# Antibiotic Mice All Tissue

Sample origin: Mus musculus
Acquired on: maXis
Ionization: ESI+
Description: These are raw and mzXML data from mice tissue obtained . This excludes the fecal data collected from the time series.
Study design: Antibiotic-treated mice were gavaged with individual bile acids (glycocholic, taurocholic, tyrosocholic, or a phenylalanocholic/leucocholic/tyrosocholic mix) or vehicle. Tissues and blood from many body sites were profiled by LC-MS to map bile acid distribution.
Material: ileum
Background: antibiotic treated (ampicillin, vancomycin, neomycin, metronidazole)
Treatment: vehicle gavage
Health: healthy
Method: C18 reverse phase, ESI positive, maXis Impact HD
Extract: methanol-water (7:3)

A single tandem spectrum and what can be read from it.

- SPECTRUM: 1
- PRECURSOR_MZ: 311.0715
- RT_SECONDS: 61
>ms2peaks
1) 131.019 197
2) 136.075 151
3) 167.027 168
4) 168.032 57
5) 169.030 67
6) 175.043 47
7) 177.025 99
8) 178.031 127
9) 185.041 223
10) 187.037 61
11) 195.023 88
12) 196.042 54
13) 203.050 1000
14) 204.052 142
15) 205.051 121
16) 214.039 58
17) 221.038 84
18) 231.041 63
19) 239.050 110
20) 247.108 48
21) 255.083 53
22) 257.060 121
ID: Ion formula probably C12H16NaO8+. This scan alone may not settle the call. Much of the strong signal is not assigned to this ion.
